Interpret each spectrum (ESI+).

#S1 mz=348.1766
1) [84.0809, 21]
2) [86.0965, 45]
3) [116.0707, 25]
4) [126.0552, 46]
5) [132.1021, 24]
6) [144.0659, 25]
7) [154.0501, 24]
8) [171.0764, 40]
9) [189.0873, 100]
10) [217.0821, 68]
[M+H]+ of C14H25N3O7; a weak lead is Ser-Glu-Ile, CCC(C)C(NC(=O)C(CCC(=O)O)NC(=O)C(N)CO)C(=O)O or something close to it. Estimated probability 0.51. tR 56 s.
Structure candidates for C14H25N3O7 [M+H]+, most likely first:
- Ser-Glu-Leu, CC(C)CC(NC(=O)C(CCC(=O)O)NC(=O)C(N)CO)C(=O)O: 0.24
- Ser-Glu-Ile, CCC(C)C(NC(=O)C(CCC(=O)O)NC(=O)C(N)CO)C(=O)O: 0.07
- something else: 0.69

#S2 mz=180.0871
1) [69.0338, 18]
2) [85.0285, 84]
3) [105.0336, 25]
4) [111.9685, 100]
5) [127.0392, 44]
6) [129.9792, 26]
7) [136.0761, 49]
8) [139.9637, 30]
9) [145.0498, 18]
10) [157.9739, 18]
Losses from the precursor: H2O + NH3 to 145.0498. Fragment formulas: 145.0498 C6H9O4+, 127.0392 C6H7O3+, 85.0285 C4H5O2+, 69.0338 C4H5O+. Likely formula C6H10O5 ([M+NH4]+, ion C6H14NO5+). Much of the strong signal is not assigned to this ion. tR 57 s.

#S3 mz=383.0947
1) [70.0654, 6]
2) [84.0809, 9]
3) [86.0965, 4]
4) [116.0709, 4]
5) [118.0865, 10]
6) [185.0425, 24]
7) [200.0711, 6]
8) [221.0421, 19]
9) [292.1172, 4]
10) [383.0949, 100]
Losses from the precursor: C6H10O5 to 221.0421. Small ions: 118.0865 C5H12NO2+, 116.0709 C5H10NO2+, 86.0965 C5H12N+, 84.0809 C5H10N+, 70.0654 C4H8N+. Often a marker: 86.0965 (leucine or isoleucine immonium), 84.0809 (lysine or pipecolate immonium), 70.0654 (proline immonium); isomers are possible. tR 57 s.

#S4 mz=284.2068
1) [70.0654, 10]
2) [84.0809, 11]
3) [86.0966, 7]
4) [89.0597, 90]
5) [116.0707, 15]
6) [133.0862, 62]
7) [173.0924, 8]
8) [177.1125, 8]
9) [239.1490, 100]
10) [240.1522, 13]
Losses from the precursor: C2H7N to 239.1490. Peaks explained: 239.1490 C10H23O6+, 133.0862 C6H13O3+, 89.0597 C4H9O2+. Tentatively 3,6,9,12,15-Pentaoxaheptadecan-1-ol, CCOCCOCCOCCOCCOCCO (C12H26O6, [M+NH4]+). Likely class: Organooxygen compounds. Estimated probability 0.52. tR 59 s.
Structure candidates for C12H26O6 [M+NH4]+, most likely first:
- 3,6,9,12,15-Pentaoxaheptadecan-1-ol, CCOCCOCCOCCOCCOCCO: 0.52
- something else: 0.48

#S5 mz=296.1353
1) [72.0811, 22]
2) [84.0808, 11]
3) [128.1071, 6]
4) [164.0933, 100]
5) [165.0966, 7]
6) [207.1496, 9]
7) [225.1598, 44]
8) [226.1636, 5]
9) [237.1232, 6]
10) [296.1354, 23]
Losses from the precursor: C5H8O4 to 164.0933. Assigned ions: 164.0933 C7H10N5+, 72.0811 C4H10N+. Tentatively n6-ethyladenosine, CCNc1ncnc2c1ncn2C1OC(CO)C(O)C1O (C12H17N5O4, [M+H]+). Likely class: Purine nucleosides. Estimated probability 0.52. tR 59 s.
Structure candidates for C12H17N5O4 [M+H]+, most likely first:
- n6-ethyladenosine, CCNc1ncnc2c1ncn2C1OC(CO)C(O)C1O: 0.52
- N6,N6-Dimethyladenosine, CN(C)c1ncnc2c1ncn2C1OC(CO)C(O)C1O: 0.11
- something else: 0.37

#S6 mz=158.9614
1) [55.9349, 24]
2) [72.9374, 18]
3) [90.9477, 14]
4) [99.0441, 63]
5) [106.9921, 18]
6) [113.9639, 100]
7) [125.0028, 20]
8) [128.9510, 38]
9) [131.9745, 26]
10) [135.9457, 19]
Probably not a sample metabolite as such: iron adduct ion, FeC3H5NO3+. Estimated probability 0.96. tR 59 s.

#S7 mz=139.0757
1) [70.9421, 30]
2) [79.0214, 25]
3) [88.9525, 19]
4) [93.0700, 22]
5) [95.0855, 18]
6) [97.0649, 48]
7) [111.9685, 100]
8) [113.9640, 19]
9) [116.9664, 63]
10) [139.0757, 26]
Losses from the precursor: C2H2O to 97.0649, CO2 to 95.0855, CH2O2 to 93.0700. Ion formula probably C8H11O2+. Another ion of the same compound would help confirm this. Much of the strong signal is not assigned to this ion. tR 60 s.

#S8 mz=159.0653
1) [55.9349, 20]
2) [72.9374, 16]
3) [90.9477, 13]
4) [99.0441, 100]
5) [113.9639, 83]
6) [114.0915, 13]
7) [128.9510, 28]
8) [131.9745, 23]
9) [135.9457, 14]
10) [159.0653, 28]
Losses from the precursor: C2H4O2 to 99.0441. Ion formula probably C7H11O4+. Much of the strong signal is not assigned to this ion. tR 60 s.

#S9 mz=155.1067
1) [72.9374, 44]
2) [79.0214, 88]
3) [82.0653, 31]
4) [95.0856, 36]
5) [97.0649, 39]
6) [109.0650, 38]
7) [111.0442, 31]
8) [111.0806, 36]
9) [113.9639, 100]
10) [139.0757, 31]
Losses from the precursor: C2H6O to 109.0650, C2H4O2 to 95.0856. Small ions: 139.0757 C8H11O2+, 111.0806 C7H11O+, 111.0442 C6H7O2+, 109.0650 C7H9O+, 97.0649 C6H9O+, 95.0856 C7H11+, 82.0653 C5H8N+. tR 61 s.

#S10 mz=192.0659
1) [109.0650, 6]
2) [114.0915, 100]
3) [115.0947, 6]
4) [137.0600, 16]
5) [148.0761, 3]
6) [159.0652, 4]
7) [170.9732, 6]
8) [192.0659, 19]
Ion formula probably C10H10NO3+. A better scan would help confirm this. Much of the strong signal is not assigned to this ion. tR 61 s.

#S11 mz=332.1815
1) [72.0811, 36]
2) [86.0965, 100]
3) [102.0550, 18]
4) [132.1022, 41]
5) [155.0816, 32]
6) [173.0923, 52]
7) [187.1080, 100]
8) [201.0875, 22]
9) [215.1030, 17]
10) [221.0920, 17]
Fragment formulas: 187.1080 C8H15N2O3+, 173.0923 C7H13N2O3+, 132.1022 C6H14NO2+, 86.0965 C5H12N+. [M+H]+ of C14H25N3O6; a weak lead is Asp-Val-Val, CC(C)C(NC(=O)C(NC(=O)C(N)CC(=O)O)C(C)C)C(=O)O or something close to it. Likely class: Polypeptides. Estimated probability 0.56. tR 62 s.
Structure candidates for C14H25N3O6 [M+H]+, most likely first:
- Asp-Val-Val, CC(C)C(NC(=O)C(NC(=O)C(N)CC(=O)O)C(C)C)C(=O)O: 0.56
- something else: 0.44

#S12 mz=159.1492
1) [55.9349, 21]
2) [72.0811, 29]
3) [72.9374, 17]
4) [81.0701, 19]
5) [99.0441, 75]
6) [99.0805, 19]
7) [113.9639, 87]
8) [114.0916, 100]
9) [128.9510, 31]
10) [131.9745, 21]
Losses from the precursor: C2H7N to 114.0916. Peaks explained: 114.0916 C6H12NO+, 81.0701 C6H9+, 72.0811 C4H10N+. Likely formula C8H18N2O ([M+H]+, ion C8H19N2O+). Much of the strong signal is not assigned to this ion. tR 62 s.

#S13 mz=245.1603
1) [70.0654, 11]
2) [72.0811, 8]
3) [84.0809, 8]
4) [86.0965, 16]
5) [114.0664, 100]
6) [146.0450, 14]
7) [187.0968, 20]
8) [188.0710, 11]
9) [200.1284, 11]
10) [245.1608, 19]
Ion formula probably C10H21N4O3+. A better scan would help confirm this. Estimated probability 0.80. tR 63 s.

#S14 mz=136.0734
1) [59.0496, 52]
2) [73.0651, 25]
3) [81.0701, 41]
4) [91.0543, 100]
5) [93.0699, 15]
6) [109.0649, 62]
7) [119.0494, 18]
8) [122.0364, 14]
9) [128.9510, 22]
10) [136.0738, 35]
Main product ions: 109.0649 C7H9O+, 91.0543 C7H7+, 59.0496 C3H7O+. Ion formula probably C8H10NO+. Estimated probability 0.85. tR 63 s.

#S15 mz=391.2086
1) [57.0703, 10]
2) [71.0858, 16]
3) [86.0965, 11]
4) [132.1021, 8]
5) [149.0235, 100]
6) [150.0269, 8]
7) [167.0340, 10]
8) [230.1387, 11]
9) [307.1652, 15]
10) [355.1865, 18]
Small ions: 132.1021 C6H14NO2+, 86.0965 C5H12N+, 71.0858 C5H11+, 57.0703 C4H9+. tR 64 s.

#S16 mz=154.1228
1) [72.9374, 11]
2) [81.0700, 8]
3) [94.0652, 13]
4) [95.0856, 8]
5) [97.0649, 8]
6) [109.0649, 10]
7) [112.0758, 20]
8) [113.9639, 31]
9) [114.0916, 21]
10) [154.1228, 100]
Losses from the precursor: C3H6 to 112.0758, C2H7N to 109.0649. Peaks explained: 114.0916 C6H12NO+, 112.0758 C6H10NO+, 109.0649 C7H9O+, 94.0652 C6H8N+. Ion formula probably C9H16NO+. Estimated probability 0.59. tR 65 s.
Structure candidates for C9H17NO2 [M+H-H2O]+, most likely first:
- gabapentin, NCC1(CC(=O)O)CCCCC1: 0.30
- something else: 0.70

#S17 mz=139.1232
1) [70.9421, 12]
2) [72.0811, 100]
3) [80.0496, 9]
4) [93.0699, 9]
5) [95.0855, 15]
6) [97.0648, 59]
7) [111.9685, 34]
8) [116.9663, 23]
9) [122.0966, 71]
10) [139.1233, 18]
Losses from the precursor: NH3 to 122.0966. Peaks explained: 122.0966 C8H12N+, 95.0855 C7H11+, 72.0811 C4H10N+. Likely formula C8H14N2 ([M+H]+, ion C8H15N2+). Estimated probability 0.89. tR 65 s.
Structure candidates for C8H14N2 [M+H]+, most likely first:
- 4-pyrrol-1-ylbutan-1-amine, NCCCCn1cccc1: 0.41
- something else: 0.59

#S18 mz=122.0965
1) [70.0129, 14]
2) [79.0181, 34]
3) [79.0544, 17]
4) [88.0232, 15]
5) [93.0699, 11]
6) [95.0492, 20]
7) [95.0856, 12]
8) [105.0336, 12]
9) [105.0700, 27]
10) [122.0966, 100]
Losses from the precursor: NH3 to 105.0700, HCN to 95.0856. Composition C8H12N+; not identified further. Another ion of the same compound would help confirm this. tR 65 s.

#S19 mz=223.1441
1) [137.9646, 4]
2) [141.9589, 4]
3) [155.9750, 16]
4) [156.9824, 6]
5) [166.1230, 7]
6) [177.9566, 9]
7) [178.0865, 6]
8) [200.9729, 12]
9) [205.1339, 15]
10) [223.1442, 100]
Losses from the precursor: H2O to 205.1339, C2H7N to 178.0865. Ion formula probably C12H19N2O2+. This spectrum alone may not be enough to confirm it. tR 66 s.

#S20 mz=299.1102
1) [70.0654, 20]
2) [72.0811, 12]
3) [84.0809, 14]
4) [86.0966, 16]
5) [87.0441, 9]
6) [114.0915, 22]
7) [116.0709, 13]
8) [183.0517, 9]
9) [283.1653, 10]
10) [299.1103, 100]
Small ions: 116.0709 C5H10NO2+, 114.0915 C6H12NO+, 87.0441 C4H7O2+, 86.0966 C5H12N+, 84.0809 C5H10N+, 72.0811 C4H10N+, 70.0654 C4H8N+. Often a marker: 86.0966 (leucine or isoleucine immonium), 84.0809 (lysine or pipecolate immonium), 70.0654 (proline immonium); isomers are possible. tR 67 s.

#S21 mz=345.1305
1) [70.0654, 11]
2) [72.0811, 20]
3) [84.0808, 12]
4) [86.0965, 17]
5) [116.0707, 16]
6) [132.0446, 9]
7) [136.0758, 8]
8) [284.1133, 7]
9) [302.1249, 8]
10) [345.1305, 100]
Losses from the precursor: HNCO to 302.1249. Small ions: 136.0758 C8H10NO+, 116.0707 C5H10NO2+, 86.0965 C5H12N+, 84.0808 C5H10N+, 72.0811 C4H10N+, 70.0654 C4H8N+. Often a marker: 136.0758 (tyrosine immonium), 86.0965 (leucine or isoleucine immonium), 84.0808 (lysine or pipecolate immonium); isomers are possible. Ranked ion formulas (unconfirmed): C15H25N2O3S2+ (score 0.10, explains 96%). tR 67 s.

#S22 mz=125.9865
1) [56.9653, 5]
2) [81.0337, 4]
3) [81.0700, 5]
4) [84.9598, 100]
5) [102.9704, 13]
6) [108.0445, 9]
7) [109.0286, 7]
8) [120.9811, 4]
Probably not a sample metabolite as such: calcium adduct ion, CaC3H4NO2+. Estimated probability 0.65. tR 68 s.

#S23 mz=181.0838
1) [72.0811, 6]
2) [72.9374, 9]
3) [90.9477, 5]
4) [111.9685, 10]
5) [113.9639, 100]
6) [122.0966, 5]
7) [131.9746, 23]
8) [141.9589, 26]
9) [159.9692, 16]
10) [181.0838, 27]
Composition C8H14NaO3+; not identified further. Another ion of the same compound would help confirm this. Much of the strong signal is not assigned to this ion. tR 68 s.

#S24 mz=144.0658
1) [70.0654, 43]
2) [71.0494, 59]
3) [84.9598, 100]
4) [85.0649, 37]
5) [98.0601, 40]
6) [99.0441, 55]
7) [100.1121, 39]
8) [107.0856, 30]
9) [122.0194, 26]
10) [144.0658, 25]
Losses from the precursor: CH3NO to 99.0441, CH2O2 to 98.0601, C2H2O3 to 70.0654. Ion formula probably C6H10NO3+. Another ion of the same compound would help confirm this. Estimated probability 0.72. tR 69 s.

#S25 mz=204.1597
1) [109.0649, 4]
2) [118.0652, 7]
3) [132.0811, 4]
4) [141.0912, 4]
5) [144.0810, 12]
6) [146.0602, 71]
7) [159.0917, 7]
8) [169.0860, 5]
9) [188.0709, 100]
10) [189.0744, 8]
Composition C10H22NO3+; not identified further. A better scan would help confirm this. Much of the strong signal is not assigned to this ion. tR 69 s.

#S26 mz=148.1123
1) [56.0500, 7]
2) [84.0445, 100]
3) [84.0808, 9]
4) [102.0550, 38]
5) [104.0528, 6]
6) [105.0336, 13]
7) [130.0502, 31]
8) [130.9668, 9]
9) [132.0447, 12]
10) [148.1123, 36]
Ion formula probably C10H14N+. This spectrum alone may not be enough to confirm it. Much of the strong signal is not assigned to this ion. tR 70 s.

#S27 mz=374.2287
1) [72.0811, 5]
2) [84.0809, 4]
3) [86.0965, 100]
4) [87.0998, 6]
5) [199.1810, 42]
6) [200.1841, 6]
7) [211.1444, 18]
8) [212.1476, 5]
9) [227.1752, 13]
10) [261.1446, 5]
Peaks explained: 261.1446 C11H21N2O5+, 227.1752 C12H23N2O2+, 211.1444 C11H19N2O2+, 199.1810 C11H23N2O+, 86.0965 C5H12N+, 72.0811 C4H10N+. Likely formula C17H31N3O6 ([M+H]+, ion C17H32N3O6+). Estimated probability 0.97. tR 70 s.
Structure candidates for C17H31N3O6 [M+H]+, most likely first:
- Leu-Leu-Glu, CC(C)CC(N)C(=O)NC(CC(C)C)C(=O)NC(CCC(=O)O)C(=O)O: 0.11
- Ile-Leu-Glu, CCC(C)C(N)C(=O)NC(CC(C)C)C(=O)NC(CCC(=O)O)C(=O)O: 0.06
- Ile-Ile-Glu, CCC(C)C(N)C(=O)NC(C(=O)NC(CCC(=O)O)C(=O)O)C(C)CC: 0.04
- something else: 0.79

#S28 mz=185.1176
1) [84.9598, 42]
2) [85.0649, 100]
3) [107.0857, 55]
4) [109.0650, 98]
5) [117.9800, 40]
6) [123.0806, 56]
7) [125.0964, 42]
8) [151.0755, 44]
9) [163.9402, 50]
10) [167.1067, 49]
Losses from the precursor: H2O to 167.1067, C2H4O2 to 125.0964. Small ions: 125.0964 C8H13O+, 123.0806 C8H11O+, 109.0650 C7H9O+, 107.0857 C8H11+, 85.0649 C5H9O+. tR 70 s.

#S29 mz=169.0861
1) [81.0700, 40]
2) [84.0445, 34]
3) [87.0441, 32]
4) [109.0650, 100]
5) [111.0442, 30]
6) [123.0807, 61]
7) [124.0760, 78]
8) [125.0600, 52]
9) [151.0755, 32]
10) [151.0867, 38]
Losses from the precursor: H2O to 151.0755, CH2O2 to 123.0807, C2H4O2 to 109.0650. Small ions: 125.0600 C7H9O2+, 124.0760 C7H10NO+, 123.0807 C8H11O+, 111.0442 C6H7O2+, 109.0650 C7H9O+, 87.0441 C4H7O2+, 81.0700 C6H9+. tR 71 s.

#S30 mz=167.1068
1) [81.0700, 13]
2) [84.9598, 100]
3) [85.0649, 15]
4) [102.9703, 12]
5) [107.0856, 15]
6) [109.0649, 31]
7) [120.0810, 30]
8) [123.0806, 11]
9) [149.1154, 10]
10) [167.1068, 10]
Losses from the precursor: C2H4O2 to 107.0856. Small ions: 123.0806 C8H11O+, 120.0810 C8H10N+, 109.0649 C7H9O+, 107.0856 C8H11+, 85.0649 C5H9O+, 81.0700 C6H9+. Often a marker: 120.0810 (phenylalanine immonium); isomers are possible. tR 72 s.

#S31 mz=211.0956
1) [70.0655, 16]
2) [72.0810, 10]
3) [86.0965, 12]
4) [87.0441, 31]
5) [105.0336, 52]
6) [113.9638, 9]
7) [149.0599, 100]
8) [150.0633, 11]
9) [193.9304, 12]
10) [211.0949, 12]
Small ions: 87.0441 C4H7O2+, 72.0810 C4H10N+, 70.0655 C4H8N+. Often a marker: 70.0655 (proline immonium); isomers are possible. tR 73 s.

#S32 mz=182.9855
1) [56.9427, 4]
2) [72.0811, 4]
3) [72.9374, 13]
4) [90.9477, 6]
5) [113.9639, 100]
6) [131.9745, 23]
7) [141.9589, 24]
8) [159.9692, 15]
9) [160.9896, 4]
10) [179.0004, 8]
Reads as inorganic or metal-containing ion. Estimated probability 0.80. tR 73 s.

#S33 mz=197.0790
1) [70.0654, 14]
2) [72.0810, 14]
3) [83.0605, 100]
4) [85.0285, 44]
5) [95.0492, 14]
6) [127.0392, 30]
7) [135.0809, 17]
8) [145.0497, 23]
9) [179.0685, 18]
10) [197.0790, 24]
Losses from the precursor: H2O to 179.0685. Small ions: 145.0497 C6H9O4+, 127.0392 C6H7O3+, 95.0492 C6H7O+, 85.0285 C4H5O2+. tR 73 s.

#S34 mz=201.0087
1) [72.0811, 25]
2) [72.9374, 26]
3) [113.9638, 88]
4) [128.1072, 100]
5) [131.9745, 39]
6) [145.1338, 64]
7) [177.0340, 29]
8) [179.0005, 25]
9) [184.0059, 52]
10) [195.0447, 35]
Probably not a sample metabolite as such: iron adduct ion, FeC7H10N2Na+. Estimated probability 0.91. tR 74 s.

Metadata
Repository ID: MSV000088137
